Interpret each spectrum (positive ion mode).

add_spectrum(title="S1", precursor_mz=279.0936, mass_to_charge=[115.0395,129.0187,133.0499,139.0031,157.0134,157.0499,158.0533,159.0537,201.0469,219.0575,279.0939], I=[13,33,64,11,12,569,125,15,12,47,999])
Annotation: Tentative composition C18H16OP+. tR 47 s.

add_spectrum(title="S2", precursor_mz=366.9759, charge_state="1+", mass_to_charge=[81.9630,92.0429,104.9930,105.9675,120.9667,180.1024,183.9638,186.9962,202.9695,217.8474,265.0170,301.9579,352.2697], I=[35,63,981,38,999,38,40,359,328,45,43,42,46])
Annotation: Likely salt cluster ion: C6H12O10PNa4+. tR 71 s.

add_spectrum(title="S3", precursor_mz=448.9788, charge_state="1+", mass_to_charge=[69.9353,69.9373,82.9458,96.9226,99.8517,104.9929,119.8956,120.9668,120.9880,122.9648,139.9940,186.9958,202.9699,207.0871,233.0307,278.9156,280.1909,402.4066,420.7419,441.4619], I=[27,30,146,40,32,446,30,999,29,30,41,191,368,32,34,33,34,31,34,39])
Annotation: Reads as inorganic or metal-containing ion. tR 71 s.

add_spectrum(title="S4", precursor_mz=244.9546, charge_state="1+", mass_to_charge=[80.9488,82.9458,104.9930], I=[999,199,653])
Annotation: Reads as inorganic or metal-containing ion. tR 73 s.

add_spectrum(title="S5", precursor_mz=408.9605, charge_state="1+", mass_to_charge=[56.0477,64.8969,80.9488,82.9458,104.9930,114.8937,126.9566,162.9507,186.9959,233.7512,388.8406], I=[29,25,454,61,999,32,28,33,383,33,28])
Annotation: Likely salt cluster ion: C8H12O8ClNa6+. tR 73 s.

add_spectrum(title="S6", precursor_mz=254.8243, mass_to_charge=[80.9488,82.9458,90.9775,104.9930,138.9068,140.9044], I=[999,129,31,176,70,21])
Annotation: Reads as inorganic or metal-containing ion. tR 74 s.

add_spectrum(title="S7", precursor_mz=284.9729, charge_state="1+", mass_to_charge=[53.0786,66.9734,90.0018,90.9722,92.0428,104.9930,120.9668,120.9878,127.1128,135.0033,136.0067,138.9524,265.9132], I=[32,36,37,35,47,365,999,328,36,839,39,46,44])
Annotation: Likely salt cluster ion: C4H9O8PNa3+. tR 80 s.

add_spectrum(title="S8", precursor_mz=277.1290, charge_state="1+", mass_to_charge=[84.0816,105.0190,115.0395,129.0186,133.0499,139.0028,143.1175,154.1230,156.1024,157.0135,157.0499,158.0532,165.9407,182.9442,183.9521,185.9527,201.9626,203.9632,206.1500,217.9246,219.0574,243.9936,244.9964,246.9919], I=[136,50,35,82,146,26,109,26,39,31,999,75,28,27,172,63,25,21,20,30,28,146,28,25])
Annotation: Low-mass fragments fit 105.0190 C3H5O4+. tR 88 s.

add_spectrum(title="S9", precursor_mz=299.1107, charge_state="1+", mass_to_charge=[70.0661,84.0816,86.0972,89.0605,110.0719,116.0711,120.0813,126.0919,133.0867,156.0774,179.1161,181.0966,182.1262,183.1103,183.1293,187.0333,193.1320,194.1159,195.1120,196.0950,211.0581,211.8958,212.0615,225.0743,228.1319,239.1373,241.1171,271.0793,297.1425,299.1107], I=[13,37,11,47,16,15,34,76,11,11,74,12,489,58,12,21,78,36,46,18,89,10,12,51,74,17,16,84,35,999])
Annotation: Neutral losses: C2H4 to 271.0793. Tentative composition C12H20NaO7+. A better scan would help confirm this. tR 89 s.

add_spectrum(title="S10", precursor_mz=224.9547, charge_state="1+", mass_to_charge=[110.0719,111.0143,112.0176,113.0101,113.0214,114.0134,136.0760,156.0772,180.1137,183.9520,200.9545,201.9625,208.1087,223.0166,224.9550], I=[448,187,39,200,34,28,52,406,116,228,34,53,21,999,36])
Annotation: No annotation. tR 89 s.

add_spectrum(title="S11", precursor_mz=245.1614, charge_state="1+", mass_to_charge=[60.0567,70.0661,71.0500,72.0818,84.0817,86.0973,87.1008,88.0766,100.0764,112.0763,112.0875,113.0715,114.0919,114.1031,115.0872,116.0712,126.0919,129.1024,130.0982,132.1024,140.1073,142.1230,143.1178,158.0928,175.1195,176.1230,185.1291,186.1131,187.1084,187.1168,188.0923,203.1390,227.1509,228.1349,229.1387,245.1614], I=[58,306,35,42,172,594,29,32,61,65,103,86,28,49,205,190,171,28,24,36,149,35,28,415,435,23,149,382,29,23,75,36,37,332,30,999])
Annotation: Neutral losses: NH3 to 228.1349. Peaks explained: 175.1195 C6H15N4O2+, 158.0928 C6H12N3O2+, 86.0973 C5H12N+. Tentatively C4:0 N-Acyl Arginine, CCCC(=O)NC(CCCNC(=N)N)C(=O)O or a related isomer (C10H20N4O3, [M+H]+). This structure is predicted, not taken from a compound database. Class: Carboxylic acids and derivatives. tR 89 s.
Ranked candidates for C10H20N4O3 [M+H]+: C4:0 N-Acyl Arginine, CCCC(=O)NC(CCCNC(=N)N)C(=O)O (in silico), p=56%; none of these, p=44%

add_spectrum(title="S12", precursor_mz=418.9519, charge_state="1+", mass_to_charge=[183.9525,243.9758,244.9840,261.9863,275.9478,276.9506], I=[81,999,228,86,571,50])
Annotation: Reads as inorganic or metal-containing ion. tR 90 s.

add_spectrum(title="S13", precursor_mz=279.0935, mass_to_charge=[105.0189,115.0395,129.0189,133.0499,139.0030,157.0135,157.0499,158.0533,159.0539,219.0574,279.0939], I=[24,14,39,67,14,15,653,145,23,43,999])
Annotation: Tentative composition C18H16OP+. tR 103 s.

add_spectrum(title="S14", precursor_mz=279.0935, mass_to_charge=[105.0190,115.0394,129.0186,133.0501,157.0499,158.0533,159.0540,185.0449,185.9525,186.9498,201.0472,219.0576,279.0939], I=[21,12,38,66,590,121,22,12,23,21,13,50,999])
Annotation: Tentative composition C18H16OP+. tR 123 s.

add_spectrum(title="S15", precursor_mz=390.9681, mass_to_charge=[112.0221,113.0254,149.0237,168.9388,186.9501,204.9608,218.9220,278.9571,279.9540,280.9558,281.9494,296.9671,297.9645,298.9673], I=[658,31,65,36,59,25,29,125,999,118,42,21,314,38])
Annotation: Reads as inorganic or metal-containing ion. tR 126 s.

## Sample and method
Sample origin: Homo sapiens
Instrument: Q Exactive
Sample metadata: material: cultured cells; treatment: Propionate; time: 24 h
Project: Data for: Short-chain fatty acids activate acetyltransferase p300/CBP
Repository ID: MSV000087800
